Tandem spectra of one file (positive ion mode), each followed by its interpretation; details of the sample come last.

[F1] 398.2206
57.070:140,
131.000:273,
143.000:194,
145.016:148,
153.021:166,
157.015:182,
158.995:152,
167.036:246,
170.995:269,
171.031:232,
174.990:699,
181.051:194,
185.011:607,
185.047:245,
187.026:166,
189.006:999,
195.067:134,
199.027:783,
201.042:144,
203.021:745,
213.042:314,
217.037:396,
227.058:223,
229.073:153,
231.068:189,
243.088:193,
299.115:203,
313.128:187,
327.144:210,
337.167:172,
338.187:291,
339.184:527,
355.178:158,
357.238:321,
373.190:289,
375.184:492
By mass alone: 57.070 C4H9+. Formula: undetermined. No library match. It comes off at 460 s.

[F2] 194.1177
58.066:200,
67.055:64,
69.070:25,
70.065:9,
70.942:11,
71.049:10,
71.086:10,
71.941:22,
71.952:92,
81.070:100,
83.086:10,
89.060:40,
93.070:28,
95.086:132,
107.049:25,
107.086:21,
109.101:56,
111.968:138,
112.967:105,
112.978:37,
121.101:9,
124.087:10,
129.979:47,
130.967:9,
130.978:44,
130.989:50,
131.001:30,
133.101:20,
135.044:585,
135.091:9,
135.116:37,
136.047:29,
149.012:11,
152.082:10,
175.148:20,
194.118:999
Ion C11H16NO2+, likely [M+H]+ of C11H15NO2; structure open. Estimated probability 0.81. It comes off at 455 s.
Peak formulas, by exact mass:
58.066 C3H8N+ (loss of C8H8O2)
67.055 C5H7+ (loss of C6H9NO2)
69.070 C5H9+ (loss of C6H7NO2)
81.070 C6H9+ (loss of C5H7NO2)
93.070 C7H9+ (loss of C4H7NO2)
95.086 C7H11+ (loss of C4H5NO2)
107.049 C7H7O+ (loss of C4H9NO)
109.101 C8H13+ (loss of C3H3NO2)
135.044 C8H7O2+ (loss of C3H9N)
135.116 C10H15+ (loss of CHNO2)
194.118 C11H16NO2+ precursor

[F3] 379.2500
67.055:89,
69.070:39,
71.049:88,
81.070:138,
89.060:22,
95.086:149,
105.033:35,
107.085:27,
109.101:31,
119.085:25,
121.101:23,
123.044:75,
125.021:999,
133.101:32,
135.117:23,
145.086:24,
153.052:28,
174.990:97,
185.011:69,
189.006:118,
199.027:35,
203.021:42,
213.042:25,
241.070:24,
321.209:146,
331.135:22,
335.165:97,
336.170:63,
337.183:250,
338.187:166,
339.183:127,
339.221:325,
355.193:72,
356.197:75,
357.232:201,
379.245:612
By mass alone: 95.086 C7H11+, 81.070 C6H9+, 71.049 C4H7O+, 67.055 C5H7+. Formula: undetermined. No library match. It comes off at 459 s.

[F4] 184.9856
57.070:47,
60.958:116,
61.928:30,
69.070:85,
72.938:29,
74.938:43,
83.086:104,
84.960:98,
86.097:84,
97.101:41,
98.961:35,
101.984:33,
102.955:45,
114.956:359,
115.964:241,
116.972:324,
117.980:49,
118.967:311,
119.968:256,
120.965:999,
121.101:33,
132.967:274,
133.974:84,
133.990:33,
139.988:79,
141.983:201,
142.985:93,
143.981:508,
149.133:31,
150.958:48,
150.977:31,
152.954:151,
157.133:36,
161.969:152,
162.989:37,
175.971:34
Likely inorganic or metal-containing ion. Estimated probability 0.80. It comes off at 456 s.

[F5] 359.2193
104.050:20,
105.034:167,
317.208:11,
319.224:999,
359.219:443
Ion formula probably C20H32NaO4+. This ion alone may not settle the call. Estimated probability 0.63. It comes off at 459 s.
Peak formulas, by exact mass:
105.034 C7H5O+
359.219 C20H32NaO4+ precursor

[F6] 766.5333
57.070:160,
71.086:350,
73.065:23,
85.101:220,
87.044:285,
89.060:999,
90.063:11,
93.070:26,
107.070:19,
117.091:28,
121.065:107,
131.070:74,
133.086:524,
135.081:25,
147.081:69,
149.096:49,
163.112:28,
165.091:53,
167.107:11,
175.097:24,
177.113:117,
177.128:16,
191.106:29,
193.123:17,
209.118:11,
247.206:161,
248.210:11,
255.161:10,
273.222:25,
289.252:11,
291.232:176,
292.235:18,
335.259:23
Tentatively CCCCCCCCCc1ccc(OCCOCCOCCOCCOCCOCCOCCOCCOCCOCCOCCOCCO)cc1 or a related isomer (C39H72O13, [M+NH4]+). Likely class: Phenol ethers. Estimated probability 0.53. It comes off at 456 s.
Possible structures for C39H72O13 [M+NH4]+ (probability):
CCCCCCCCCc1ccc(OCCOCCOCCOCCOCCOCCOCCOCCOCCOCCOCCOCCO)cc1 (0.34)
CCCCCCC(C)(C)c1ccc(OCCOCCOCCOCCOCCOCCOCCOCCOCCOCCOCCOCCO)cc1 (0.10)
CCC(C)CCC(CC)c1ccc(OCCOCCOCCOCCOCCOCCOCCOCCOCCOCCOCCOCCO)cc1 (0.06)
CCCCC(CCCC)c1ccc(OCCOCCOCCOCCOCCOCCOCCOCCOCCOCCOCCOCCO)cc1 (0.03)
not listed (0.47)
Peak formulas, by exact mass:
57.070 C4H9+
71.086 C5H11+
85.101 C6H13+
87.044 C4H7O2+
89.060 C4H9O2+
121.065 C8H9O+
131.070 C6H11O3+
133.086 C6H13O3+
147.081 C10H11O+
149.096 C10H13O+
165.091 C10H13O2+
177.113 C8H17O4+
247.206 C17H27O+
291.232 C19H31O2+

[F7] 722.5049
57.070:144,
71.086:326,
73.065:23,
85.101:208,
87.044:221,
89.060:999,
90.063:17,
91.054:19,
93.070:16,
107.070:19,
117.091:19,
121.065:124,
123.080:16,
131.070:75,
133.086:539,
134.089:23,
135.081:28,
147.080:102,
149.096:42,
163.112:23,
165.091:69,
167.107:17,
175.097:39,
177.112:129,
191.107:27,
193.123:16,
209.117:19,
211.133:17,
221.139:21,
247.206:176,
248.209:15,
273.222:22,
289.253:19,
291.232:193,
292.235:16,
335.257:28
Tentatively CCCCCCCCCc1ccc(OCCOCCOCCOCCOCCOCCOCCOCCOCCOCCOCCO)cc1 or a related isomer (C37H68O12, [M+NH4]+). Likely class: Phenol ethers. Estimated probability 0.53. It comes off at 458 s.
Possible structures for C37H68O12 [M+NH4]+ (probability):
CCCCCCCCCc1ccc(OCCOCCOCCOCCOCCOCCOCCOCCOCCOCCOCCO)cc1 (0.37)
CCCCCCC(C)(C)c1ccc(OCCOCCOCCOCCOCCOCCOCCOCCOCCOCCOCCO)cc1 (0.11)
CCC(C)CCC(CC)c1ccc(OCCOCCOCCOCCOCCOCCOCCOCCOCCOCCOCCO)cc1 (0.06)
not listed (0.46)
Peak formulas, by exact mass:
57.070 C4H9+
71.086 C5H11+
85.101 C6H13+
87.044 C4H7O2+
89.060 C4H9O2+
121.065 C8H9O+
131.070 C6H11O3+
133.086 C6H13O3+
147.080 C10H11O+
149.096 C10H13O+
165.091 C10H13O2+
177.112 C8H17O4+
247.206 C17H27O+
291.232 C19H31O2+

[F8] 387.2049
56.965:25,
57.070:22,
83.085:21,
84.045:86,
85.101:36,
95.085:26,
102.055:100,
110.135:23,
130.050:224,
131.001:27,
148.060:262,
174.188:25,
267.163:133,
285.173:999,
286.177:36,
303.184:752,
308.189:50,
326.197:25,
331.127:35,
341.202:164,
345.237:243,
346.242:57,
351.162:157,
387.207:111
By mass alone: 130.050 C5H8NO3+, 102.055 C4H8NO2+, 84.045 C4H6NO+. Formula: undetermined. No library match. It comes off at 458 s.

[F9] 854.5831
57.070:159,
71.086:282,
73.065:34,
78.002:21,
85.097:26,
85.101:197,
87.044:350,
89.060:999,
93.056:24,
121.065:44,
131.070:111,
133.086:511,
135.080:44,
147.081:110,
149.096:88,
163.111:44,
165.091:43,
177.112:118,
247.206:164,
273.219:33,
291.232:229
Tentatively CCCCCCCCCc1ccc(OCCOCCOCCOCCOCCOCCOCCOCCOCCOCCOCCOCCOCCOCCO)cc1 or a related isomer (C43H80O15, [M+NH4]+). Estimated probability 0.52. It comes off at 458 s.
Possible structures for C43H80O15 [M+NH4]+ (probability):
CCCCCCCCCc1ccc(OCCOCCOCCOCCOCCOCCOCCOCCOCCOCCOCCOCCOCCOCCO)cc1 (0.33)
CCC(C)CCC(CC)c1ccc(OCCOCCOCCOCCOCCOCCOCCOCCOCCOCCOCCOCCOCCOCCO)cc1 (0.06)
CCCCCCC(C)(C)c1ccc(OCCOCCOCCOCCOCCOCCOCCOCCOCCOCCOCCOCCOCCOCCO)cc1 (0.04)
not listed (0.57)
Peak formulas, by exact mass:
57.070 C4H9+
71.086 C5H11+
85.101 C6H13+
87.044 C4H7O2+
89.060 C4H9O2+
121.065 C8H9O+
131.070 C6H11O3+
133.086 C6H13O3+
135.080 C9H11O+
147.081 C10H11O+
149.096 C10H13O+
163.111 C11H15O+
165.091 C10H13O2+
177.112 C8H17O4+
247.206 C17H27O+
291.232 C19H31O2+

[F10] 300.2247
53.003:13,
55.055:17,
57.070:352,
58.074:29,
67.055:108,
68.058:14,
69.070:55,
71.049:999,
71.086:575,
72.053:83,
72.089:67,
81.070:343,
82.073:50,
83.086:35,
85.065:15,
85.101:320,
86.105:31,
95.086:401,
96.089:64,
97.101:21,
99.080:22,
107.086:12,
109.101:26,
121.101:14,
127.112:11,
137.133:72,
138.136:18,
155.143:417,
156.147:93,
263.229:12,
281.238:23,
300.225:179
By mass alone: 95.086 C7H11+, 85.101 C6H13+, 81.070 C6H9+, 71.086 C5H11+, 71.049 C4H7O+, 69.070 C5H9+, 67.055 C5H7+, 57.070 C4H9+. Formula: undetermined. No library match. It comes off at 459 s.

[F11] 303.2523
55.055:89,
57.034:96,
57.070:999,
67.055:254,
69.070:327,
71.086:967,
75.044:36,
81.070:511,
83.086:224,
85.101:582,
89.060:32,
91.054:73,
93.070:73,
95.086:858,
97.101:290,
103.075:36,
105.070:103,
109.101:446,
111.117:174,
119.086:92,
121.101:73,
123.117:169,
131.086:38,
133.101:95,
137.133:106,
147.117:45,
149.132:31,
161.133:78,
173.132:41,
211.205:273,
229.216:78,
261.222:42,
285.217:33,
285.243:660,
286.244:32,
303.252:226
Ion C17H35O4+, likely [M+H]+ of C17H34O4; structure open. Estimated probability 1.00. It comes off at 455 s.
Peak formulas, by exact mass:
55.055 C4H7+
57.034 C3H5O+
57.070 C4H9+
67.055 C5H7+
69.070 C5H9+
71.086 C5H11+
81.070 C6H9+
83.086 C6H11+
85.101 C6H13+
91.054 C7H7+
93.070 C7H9+
95.086 C7H11+
97.101 C7H13+
105.070 C8H9+ (loss of C9H26O4)
109.101 C8H13+ (loss of C9H22O4)
111.117 C8H15+ (loss of C9H20O4)
119.086 C9H11+ (loss of C8H24O4)
121.101 C9H13+ (loss of C8H22O4)
123.117 C9H15+ (loss of C8H20O4)
133.101 C10H13+ (loss of C7H22O4)
137.133 C10H17+ (loss of C7H18O4)
147.117 C11H15+ (loss of C6H20O4)
161.133 C12H17+ (loss of C5H18O4)
211.205 C14H27O+ (loss of C3H8O3)
229.216 C14H29O2+ (loss of C3H6O2)
285.243 C17H33O3+ (loss of H2O)
303.252 C17H35O4+ precursor

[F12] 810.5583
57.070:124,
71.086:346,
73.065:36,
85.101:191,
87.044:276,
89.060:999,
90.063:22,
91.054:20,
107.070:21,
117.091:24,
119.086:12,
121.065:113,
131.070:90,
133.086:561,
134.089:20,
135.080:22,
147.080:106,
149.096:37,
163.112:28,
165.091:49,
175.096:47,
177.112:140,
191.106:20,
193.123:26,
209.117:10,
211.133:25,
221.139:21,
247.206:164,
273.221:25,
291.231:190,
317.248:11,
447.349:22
Tentatively CCCCCCCCCc1ccc(OCCOCCOCCOCCOCCOCCOCCOCCOCCOCCOCCOCCOCCO)cc1 or a related isomer (C41H76O14, [M+NH4]+). Estimated probability 0.52. It comes off at 456 s.
Possible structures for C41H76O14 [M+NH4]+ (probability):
CCCCCCCCCc1ccc(OCCOCCOCCOCCOCCOCCOCCOCCOCCOCCOCCOCCOCCO)cc1 (0.23)
CCCCCCC(C)(C)c1ccc(OCCOCCOCCOCCOCCOCCOCCOCCOCCOCCOCCOCCOCCO)cc1 (0.05)
CCC(C)CCC(CC)c1ccc(OCCOCCOCCOCCOCCOCCOCCOCCOCCOCCOCCOCCOCCO)cc1 (0.05)
CCCCCC(C)(CC)c1ccc(OCCOCCOCCOCCOCCOCCOCCOCCOCCOCCOCCOCCOCCO)cc1 (0.03)
not listed (0.64)
Peak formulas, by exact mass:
57.070 C4H9+
71.086 C5H11+
85.101 C6H13+
87.044 C4H7O2+
89.060 C4H9O2+
121.065 C8H9O+
131.070 C6H11O3+
133.086 C6H13O3+
147.080 C10H11O+
165.091 C10H13O2+
175.096 C8H15O4+
177.112 C8H17O4+
247.206 C17H27O+
291.231 C19H31O2+

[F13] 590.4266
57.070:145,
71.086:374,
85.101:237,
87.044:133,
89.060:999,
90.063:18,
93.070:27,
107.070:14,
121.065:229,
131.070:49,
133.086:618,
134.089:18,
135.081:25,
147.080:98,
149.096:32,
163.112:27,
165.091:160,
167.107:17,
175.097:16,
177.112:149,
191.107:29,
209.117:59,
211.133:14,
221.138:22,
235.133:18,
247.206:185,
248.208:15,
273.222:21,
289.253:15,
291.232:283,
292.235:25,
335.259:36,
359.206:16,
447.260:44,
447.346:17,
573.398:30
Tentatively CCCCCCCCCc1ccc(OCCOCCOCCOCCOCCOCCOCCOCCO)cc1 or a related isomer (C31H56O9, [M+NH4]+). Estimated probability 0.52. It comes off at 460 s.
Possible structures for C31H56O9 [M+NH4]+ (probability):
CCCCCCCCCc1ccc(OCCOCCOCCOCCOCCOCCOCCOCCO)cc1 (0.30)
CCCCCCC(C)(C)c1ccc(OCCOCCOCCOCCOCCOCCOCCOCCO)cc1 (0.20)
not listed (0.50)
Peak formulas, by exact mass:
57.070 C4H9+
71.086 C5H11+
85.101 C6H13+
87.044 C4H7O2+
121.065 C8H9O+
131.070 C6H11O3+
147.080 C10H11O+
165.091 C10H13O2+
209.117 C12H17O3+
247.206 C17H27O+
291.232 C19H31O2+
447.260 C22H39O9+ (loss of C9H21N)

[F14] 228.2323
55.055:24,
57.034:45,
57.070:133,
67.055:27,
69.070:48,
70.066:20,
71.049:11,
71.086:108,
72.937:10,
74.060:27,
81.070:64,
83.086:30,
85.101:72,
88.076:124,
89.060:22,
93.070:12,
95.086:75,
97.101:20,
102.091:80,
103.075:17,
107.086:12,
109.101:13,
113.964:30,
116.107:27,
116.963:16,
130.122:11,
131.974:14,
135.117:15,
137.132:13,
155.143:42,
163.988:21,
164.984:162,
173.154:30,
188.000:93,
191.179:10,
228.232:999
Ion formula C14H30NO+; adduct and structure open. Estimated probability 0.98. It comes off at 459 s.
Peak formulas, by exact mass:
55.055 C4H7+ (loss of C10H23NO)
57.034 C3H5O+ (loss of C11H25N)
57.070 C4H9+ (loss of C10H21NO)
67.055 C5H7+ (loss of C9H23NO)
69.070 C5H9+ (loss of C9H21NO)
70.066 C4H8N+ (loss of C10H22O)
71.049 C4H7O+ (loss of C10H23N)
71.086 C5H11+ (loss of C9H19NO)
74.060 C3H8NO+ (loss of C11H22)
81.070 C6H9+ (loss of C8H21NO)
83.086 C6H11+ (loss of C8H19NO)
85.101 C6H13+ (loss of C8H17NO)
88.076 C4H10NO+ (loss of C10H20)
93.070 C7H9+ (loss of C7H21NO)
95.086 C7H11+ (loss of C7H19NO)
97.101 C7H13+ (loss of C7H17NO)
102.091 C5H12NO+ (loss of C9H18)
107.086 C8H11+ (loss of C6H19NO)
109.101 C8H13+ (loss of C6H17NO)
116.107 C6H14NO+ (loss of C8H16)
130.122 C7H16NO+ (loss of C7H14)
155.143 C10H19O+ (loss of C4H11N)
228.232 C14H30NO+ precursor

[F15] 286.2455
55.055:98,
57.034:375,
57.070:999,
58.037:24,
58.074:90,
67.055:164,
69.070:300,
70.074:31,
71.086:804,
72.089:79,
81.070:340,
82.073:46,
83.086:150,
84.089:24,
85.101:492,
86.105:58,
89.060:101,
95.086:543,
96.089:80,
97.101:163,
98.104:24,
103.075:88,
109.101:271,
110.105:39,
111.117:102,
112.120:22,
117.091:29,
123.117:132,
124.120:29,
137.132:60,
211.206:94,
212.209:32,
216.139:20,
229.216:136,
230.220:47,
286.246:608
Ion formula C17H33O3+; adduct and structure open. What was isolated is the M+1 isotope of that ion. Estimated probability 0.91. It comes off at 460 s.

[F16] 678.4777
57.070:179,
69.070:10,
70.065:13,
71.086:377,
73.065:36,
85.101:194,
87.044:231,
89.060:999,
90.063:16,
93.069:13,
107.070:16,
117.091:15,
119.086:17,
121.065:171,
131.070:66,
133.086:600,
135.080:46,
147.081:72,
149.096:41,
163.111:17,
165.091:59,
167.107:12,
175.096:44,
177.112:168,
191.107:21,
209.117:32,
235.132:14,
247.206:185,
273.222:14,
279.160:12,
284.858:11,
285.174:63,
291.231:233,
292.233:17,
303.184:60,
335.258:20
Tentatively CC(C)CCCCCCc1ccc(OCCOCCOCCOCCOCCOCCOCCOCCOCCOCCO)cc1 or a related isomer (C35H64O11, [M+NH4]+). Estimated probability 0.52. It comes off at 457 s.
Possible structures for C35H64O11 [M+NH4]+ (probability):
CCCCCCCCCc1ccc(OCCOCCOCCOCCOCCOCCOCCOCCOCCOCCO)cc1 (0.29)
CCCCCCC(C)(C)c1ccc(OCCOCCOCCOCCOCCOCCOCCOCCOCCOCCO)cc1 (0.14)
CC(C)C(C)CC(C)(C)c1ccc(OCCOCCOCCOCCOCCOCCOCCOCCOCCOCCO)cc1 (0.06)
CC(C)CCCCCCc1ccc(OCCOCCOCCOCCOCCOCCOCCOCCOCCOCCO)cc1 (0.03)
not listed (0.48)
Peak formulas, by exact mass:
57.070 C4H9+
71.086 C5H11+
85.101 C6H13+
87.044 C4H7O2+
89.060 C4H9O2+
121.065 C8H9O+
131.070 C6H11O3+
133.086 C6H13O3+
135.080 C9H11O+
147.081 C10H11O+
149.096 C10H13O+
165.091 C10H13O2+
175.096 C8H15O4+
177.112 C8H17O4+
247.206 C17H27O+
291.231 C19H31O2+

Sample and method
Sample origin: Escherichia coli
Acquired on: Q Exactive
Preparation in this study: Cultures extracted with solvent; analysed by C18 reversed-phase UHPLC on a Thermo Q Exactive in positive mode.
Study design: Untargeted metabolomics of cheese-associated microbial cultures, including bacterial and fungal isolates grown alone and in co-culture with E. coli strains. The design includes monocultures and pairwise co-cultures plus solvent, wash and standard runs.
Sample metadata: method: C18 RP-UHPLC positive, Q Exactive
Project: cheese cultures - Jan 2018
Keywords: cheese, bacteria, fungi, untargeted
Repository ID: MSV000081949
